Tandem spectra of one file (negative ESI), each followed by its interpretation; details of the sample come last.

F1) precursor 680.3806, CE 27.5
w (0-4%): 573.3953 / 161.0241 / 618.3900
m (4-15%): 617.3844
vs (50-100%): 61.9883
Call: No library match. Ranked ion formulas (unconfirmed): C39H54NO9-, score 0.65.

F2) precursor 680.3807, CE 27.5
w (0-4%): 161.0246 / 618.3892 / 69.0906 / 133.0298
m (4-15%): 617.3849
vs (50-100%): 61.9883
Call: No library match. Ranked ion formulas (unconfirmed): C39H54NO9-, score 0.65.

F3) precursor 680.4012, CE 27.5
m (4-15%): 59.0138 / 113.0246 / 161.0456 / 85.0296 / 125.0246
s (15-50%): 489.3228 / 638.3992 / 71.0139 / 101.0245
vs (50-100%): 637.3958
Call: Best ion formula, uncertain: C36H58NO11-.
Peaks: 59.0138: C2H3O2-; 71.0139: C3H3O2-; 85.0296: C4H5O2-; 101.0245: C4H5O3-; 113.0246: C5H5O3-; 125.0246: C6H5O3-; 161.0456: C6H9O5-; 489.3228: C29H45O6-; 637.3958: C35H57O10-

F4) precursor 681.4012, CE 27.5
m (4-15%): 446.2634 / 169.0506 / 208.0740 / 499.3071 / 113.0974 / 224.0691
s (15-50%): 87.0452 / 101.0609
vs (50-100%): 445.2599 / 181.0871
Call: C40H57O9-; most likely C40H58O9 as [M-H]-. No structure assigned.
Peaks: 87.0452: C4H7O2-; 101.0609: C5H9O2-; 113.0974: C7H13O-; 169.0506: C8H9O4-; 181.0871: C10H13O3-; 208.0740: C11H12O4-•; 445.2599: C26H37O6-; 499.3071: C30H43O6-

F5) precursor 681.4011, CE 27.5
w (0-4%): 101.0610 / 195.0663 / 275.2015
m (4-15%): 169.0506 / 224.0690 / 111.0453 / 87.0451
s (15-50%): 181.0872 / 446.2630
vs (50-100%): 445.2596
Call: C40H57O9-; most likely C40H58O9 as [M-H]-. No structure assigned.
Peaks: 87.0451: C4H7O2-; 111.0453: C6H7O2-; 169.0506: C8H9O4-; 181.0872: C10H13O3-; 224.0690: C11H12O5-•; 445.2596: C26H37O6-

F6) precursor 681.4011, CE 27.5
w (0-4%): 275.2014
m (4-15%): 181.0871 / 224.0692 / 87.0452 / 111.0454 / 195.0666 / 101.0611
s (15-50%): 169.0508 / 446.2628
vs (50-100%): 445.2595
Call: C40H57O9-; most likely C40H58O9 as [M-H]-. No structure assigned.
Peaks: 87.0452: C4H7O2-; 101.0611: C5H9O2-; 111.0454: C6H7O2-; 169.0508: C8H9O4-; 181.0871: C10H13O3-; 195.0666: C10H11O4-; 224.0692: C11H12O5-•; 445.2595: C26H37O6-

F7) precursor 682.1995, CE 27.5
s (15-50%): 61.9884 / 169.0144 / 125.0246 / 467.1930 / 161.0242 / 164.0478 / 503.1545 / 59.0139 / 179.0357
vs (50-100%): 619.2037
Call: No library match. Ranked ion formulas (unconfirmed): C30H36NO17-, score 0.86. Under C30H36NO17-: fragments: 467.1930 C23H31O10-, 179.0357 C9H7O4-, 169.0144 C7H5O5-, 161.0242 C9H5O3-, 125.0246 C6H5O3-, 59.0139 C2H3O2-.

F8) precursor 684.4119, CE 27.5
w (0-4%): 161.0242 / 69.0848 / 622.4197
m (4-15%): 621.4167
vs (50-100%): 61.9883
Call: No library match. Ranked ion formulas (unconfirmed): C39H58NO9-, score 0.72.

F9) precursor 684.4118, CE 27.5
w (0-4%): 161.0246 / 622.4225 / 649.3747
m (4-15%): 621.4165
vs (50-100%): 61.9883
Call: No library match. Ranked ion formulas (unconfirmed): C39H58NO9-, score 0.79; C32H63NO12P-, score 0.15.

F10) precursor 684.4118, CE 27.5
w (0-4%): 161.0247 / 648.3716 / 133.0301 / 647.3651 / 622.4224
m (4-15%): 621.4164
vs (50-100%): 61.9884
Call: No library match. Ranked ion formulas (unconfirmed): C39H58NO9-, score 0.78.

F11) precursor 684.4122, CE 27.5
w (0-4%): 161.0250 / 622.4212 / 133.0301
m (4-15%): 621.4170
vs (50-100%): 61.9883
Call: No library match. Ranked ion formulas (unconfirmed): C39H58NO9-, score 0.77.

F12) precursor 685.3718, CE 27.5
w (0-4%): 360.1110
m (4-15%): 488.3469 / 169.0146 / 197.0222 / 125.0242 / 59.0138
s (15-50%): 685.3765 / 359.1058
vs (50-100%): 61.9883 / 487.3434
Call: Best ion formula, uncertain: C36H58ClO10-.

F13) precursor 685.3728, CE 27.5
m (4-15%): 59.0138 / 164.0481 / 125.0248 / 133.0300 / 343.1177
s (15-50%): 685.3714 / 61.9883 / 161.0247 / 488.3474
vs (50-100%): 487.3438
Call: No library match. No confident formula. By mass alone: 125.0248 C6H5O3-, 59.0138 C2H3O2-.

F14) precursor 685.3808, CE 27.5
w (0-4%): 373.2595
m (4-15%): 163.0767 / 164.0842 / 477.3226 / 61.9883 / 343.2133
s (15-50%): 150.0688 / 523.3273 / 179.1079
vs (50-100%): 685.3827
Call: Best ion formula, uncertain: C35H57O13-.
Peaks: 150.0688: C9H10O2-•; 163.0767: C10H11O2-; 164.0842: C10H12O2-•; 179.1079: C11H15O2-; 343.2133: C18H31O6-; 373.2595: C20H37O6-; 477.3226: C28H45O6-; 523.3273: C29H47O8-; 685.3827: precursor

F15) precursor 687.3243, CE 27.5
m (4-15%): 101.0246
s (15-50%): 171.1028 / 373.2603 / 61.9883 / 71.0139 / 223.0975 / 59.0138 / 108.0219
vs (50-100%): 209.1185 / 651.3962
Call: Best ion formula, uncertain: C33H51O15-.
Peaks: 59.0138: C2H3O2-; 71.0139: C3H3O2-; 101.0246: C4H5O3-; 108.0219: C6H4O2-•; 171.1028: C9H15O3-; 209.1185: C12H17O3-; 223.0975: C12H15O4-; 373.2603: C20H37O6-

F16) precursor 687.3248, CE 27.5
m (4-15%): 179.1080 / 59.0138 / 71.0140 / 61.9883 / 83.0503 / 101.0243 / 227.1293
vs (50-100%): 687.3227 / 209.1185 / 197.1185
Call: Best ion formula, uncertain: C33H51O15-.
Peaks: 59.0138: C2H3O2-; 71.0140: C3H3O2-; 83.0503: C5H7O-; 101.0243: C4H5O3-; 179.1080: C11H15O2-; 197.1185: C11H17O3-; 209.1185: C12H17O3-; 227.1293: C12H19O4-; 687.3227: precursor

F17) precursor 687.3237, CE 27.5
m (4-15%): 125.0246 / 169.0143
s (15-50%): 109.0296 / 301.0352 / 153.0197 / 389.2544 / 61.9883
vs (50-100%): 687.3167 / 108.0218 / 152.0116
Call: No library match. Ranked ion formulas (unconfirmed): C33H51O15-, score 0.87. Under C33H51O15-: peaks explained: 389.2544 C20H37O7-, 301.0352 C15H9O7-, 169.0143 C7H5O5-, 153.0197 C7H5O4-, 125.0246 C6H5O3-, 109.0296 C6H5O2-.

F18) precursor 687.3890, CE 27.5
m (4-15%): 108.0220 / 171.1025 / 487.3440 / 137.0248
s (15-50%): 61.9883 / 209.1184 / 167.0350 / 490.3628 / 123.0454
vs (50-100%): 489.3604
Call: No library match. Ranked ion formulas (unconfirmed): C34H59N2O10S-, score 0.32. By mass alone: 123.0454 C7H7O2-.

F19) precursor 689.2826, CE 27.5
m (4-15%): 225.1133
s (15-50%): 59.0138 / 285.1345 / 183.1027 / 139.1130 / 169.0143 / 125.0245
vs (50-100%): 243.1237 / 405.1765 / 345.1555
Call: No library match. Ranked ion formulas (unconfirmed): C35H45O14-, score 0.55; C36H41N4O10-, score 0.10. If right, neutral C35H46O14, [M-H]-. Under C35H45O14-: peaks explained: 405.1765 C18H29O10-, 345.1555 C16H25O8-, 285.1345 C14H21O6-, 243.1237 C12H19O5-, 225.1133 C12H17O4-, 183.1027 C10H15O3-, 169.0143 C7H5O5-, 139.1130 C9H15O-, 125.0245 C6H5O3-, 59.0138 C2H3O2-.

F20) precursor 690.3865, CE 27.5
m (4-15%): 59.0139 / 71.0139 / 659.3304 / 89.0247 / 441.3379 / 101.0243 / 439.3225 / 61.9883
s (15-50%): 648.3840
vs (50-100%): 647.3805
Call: Best ion formula, uncertain: C38H52N5O7-.
Structure candidates for C38H53N5O7 [M-H]-, most likely first: CCCCCCN(C(=O)CCCCCN1C(=O)NC(c2ccc([N+](=O)[O-])cc2)C(C(=O)OCc2ccccc2)=C1C)C(C)C(=O)NCCCC 0.19; none of these 0.81
Peaks: 59.0139: C2H3O2-; 71.0139: C3H3O2-; 89.0247: C3H5O3-; 101.0243: C4H5O3-; 439.3225: C29H43O3-; 441.3379: C29H45O3-; 647.3805: C37H51N4O6-

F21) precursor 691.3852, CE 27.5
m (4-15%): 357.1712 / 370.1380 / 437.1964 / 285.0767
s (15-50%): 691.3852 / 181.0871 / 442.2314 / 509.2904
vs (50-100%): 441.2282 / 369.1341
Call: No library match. Ranked ion formulas (unconfirmed): C33H59N2O11S-, score 0.13.

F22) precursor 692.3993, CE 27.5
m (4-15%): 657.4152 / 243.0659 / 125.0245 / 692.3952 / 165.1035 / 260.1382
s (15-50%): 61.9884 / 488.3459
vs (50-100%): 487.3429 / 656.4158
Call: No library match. No confident formula. By mass alone: 165.1035 C9H13N2O-, 125.0245 C6H5O3-.

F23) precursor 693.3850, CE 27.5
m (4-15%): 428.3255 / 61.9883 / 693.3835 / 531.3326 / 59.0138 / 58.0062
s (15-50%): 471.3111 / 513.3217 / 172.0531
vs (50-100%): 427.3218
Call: Best ion formula, uncertain: C37H57O12-.
Peaks: 59.0138: C2H3O2-; 172.0531: C11H8O2-•; 427.3218: C28H43O3-; 471.3111: C29H43O5-; 513.3217: C31H45O6-; 531.3326: C31H47O7-; 693.3835: precursor

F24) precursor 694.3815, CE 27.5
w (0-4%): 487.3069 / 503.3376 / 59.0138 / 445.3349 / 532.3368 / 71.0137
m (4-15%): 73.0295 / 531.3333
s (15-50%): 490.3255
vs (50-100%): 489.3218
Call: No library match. No confident formula. By mass alone: 73.0295 C3H5O2-.

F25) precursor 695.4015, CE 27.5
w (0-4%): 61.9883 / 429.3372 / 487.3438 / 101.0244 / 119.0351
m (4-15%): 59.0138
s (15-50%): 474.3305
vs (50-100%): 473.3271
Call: C37H59O12-; most likely C35H56O10 as [M+CH3COO]-. No structure assigned.
Peaks: 59.0138: C2H3O2-; 473.3271: C29H45O5-

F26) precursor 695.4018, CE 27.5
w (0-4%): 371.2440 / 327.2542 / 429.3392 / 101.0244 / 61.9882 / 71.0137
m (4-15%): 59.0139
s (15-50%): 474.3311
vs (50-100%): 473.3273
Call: C37H59O12-; most likely C35H56O10 as [M+CH3COO]-. No structure assigned.
Peaks: 59.0139: C2H3O2-; 473.3273: C29H45O5-

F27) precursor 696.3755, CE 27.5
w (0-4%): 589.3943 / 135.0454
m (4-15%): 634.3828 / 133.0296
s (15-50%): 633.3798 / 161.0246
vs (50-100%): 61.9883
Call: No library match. Ranked ion formulas (unconfirmed): C32H59NO13P-, score 0.18.

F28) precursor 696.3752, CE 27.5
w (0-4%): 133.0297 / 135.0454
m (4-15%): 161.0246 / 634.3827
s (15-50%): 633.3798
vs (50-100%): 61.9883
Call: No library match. Ranked ion formulas (unconfirmed): C39H54NO10-, score 0.80.

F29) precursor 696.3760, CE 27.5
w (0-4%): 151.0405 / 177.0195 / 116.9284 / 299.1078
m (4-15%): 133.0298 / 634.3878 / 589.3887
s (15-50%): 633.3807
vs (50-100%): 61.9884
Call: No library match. Ranked ion formulas (unconfirmed): C39H54NO10-, score 0.66; C40H58NO5S2-, score 0.09. Under C39H54NO10-: assigned ions: 589.3887 C38H53O5-, 133.0298 C8H5O2-.

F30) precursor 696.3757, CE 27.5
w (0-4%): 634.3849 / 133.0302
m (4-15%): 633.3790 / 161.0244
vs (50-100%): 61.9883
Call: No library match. Ranked ion formulas (unconfirmed): C39H54NO10-, score 0.64.

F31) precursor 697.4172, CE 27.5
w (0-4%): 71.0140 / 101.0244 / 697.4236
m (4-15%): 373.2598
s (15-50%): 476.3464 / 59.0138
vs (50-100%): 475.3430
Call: C37H61O12-; most likely C35H58O10 as [M+CH3COO]-. No structure assigned.
Peaks: 59.0138: C2H3O2-; 373.2598: C20H37O6-; 475.3430: C29H47O5-; 697.4236: precursor

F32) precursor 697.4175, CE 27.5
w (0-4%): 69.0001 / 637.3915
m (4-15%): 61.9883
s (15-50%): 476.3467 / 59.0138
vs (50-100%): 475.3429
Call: C37H61O12-; most likely C35H58O10 as [M+CH3COO]-. No structure assigned.
Peaks: 59.0138: C2H3O2-; 475.3429: C29H47O5-

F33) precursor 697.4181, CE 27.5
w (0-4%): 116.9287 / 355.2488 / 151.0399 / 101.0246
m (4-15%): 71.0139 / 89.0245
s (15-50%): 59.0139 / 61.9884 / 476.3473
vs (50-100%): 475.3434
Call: Best ion formula, uncertain: C37H61O12-.
Peaks: 59.0139: C2H3O2-; 71.0139: C3H3O2-; 89.0245: C3H5O3-; 475.3434: C29H47O5-

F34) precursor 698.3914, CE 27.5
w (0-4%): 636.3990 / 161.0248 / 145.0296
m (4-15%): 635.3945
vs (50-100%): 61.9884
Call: Best ion formula, uncertain: C39H56NO10-.

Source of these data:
Study organism: Callistemon rigidus
Acquired on: Q Exactive
Title: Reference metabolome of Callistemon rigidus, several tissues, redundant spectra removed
